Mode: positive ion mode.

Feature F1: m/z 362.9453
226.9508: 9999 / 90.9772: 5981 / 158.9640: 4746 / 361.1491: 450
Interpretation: Likely inorganic or metal-containing ion. Retention time: 614 s.

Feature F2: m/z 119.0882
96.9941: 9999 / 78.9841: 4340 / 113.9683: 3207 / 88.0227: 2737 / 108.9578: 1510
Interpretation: Ion formula probably C6H15S+. This scan alone may not settle the call. Retention time: 44 s.

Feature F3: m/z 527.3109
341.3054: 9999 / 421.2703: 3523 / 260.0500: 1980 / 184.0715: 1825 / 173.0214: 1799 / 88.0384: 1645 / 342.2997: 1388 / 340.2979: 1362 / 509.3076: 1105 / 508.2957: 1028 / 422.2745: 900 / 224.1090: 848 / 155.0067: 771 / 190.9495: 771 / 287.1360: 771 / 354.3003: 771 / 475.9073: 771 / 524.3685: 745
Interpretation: Ion formula probably C26H49NaO7P+. Another ion of the same compound would help confirm this. Retention time: 414 s.
Peak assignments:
  341.3054: C21H41O3+ (loss of C5H8NaO4P)

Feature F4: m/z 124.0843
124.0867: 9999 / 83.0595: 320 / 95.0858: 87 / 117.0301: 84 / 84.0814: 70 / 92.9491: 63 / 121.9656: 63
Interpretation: No annotation. Retention time: 550 s.

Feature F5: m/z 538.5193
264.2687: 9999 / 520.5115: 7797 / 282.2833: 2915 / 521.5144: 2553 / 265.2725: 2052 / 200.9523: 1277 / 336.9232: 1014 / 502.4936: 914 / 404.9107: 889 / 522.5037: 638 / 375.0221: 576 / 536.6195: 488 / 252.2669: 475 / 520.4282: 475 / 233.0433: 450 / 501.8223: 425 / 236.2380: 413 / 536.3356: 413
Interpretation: Likely formula C34H67NO3 ([M+H]+, ion C34H68NO3+). This scan alone may not settle the call. Retention time: 586 s.
Peak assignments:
  236.2380: C16H30N+
  252.2669: C17H34N+
  264.2687: C18H34N+
  520.5115: C34H66NO2+ (loss of H2O)

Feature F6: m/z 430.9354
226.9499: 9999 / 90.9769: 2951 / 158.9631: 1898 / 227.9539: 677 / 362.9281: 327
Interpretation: Likely inorganic or metal-containing ion. Retention time: 629 s.

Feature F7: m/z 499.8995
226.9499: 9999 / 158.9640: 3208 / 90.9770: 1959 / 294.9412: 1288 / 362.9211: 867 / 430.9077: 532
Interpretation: Likely inorganic or metal-containing ion. Retention time: 605 s.

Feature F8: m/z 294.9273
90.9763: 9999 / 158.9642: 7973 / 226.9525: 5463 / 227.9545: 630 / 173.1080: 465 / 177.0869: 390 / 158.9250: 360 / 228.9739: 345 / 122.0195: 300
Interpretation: Likely inorganic or metal-containing ion. Retention time: 578 s.

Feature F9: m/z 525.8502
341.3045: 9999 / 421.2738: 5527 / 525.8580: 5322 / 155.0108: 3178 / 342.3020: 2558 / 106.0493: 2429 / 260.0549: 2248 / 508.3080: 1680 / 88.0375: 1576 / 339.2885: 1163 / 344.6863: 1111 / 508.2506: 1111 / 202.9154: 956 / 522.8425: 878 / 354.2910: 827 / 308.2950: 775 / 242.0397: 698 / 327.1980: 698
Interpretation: Low-mass fragments fit 106.0493 C3H8NO3+. Retention time: 399 s.

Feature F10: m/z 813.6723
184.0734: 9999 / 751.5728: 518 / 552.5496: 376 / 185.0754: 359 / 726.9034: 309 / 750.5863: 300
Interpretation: A weak lead: SM 42:3;O2, C47H91N2O6P, [M+H]+. What was isolated is the M+2 isotope of that ion. Retention time: 394 s.

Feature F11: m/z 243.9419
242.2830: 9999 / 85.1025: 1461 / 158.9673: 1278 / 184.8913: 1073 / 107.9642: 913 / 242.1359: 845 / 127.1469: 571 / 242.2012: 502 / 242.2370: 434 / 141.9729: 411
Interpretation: Unknown. Retention time: 592 s.

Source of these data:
Sample origin: Homo sapiens
Mass spectrometer: impact
Study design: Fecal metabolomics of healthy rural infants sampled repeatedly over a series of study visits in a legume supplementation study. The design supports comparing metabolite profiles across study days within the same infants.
Time: day 12
Method: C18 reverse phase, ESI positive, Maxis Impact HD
Extract: ethanol-water (9:1)
Clinical group: healthy
Material: feces
Project: Malawi Legume Study
Keywords: Stool, metabolomics
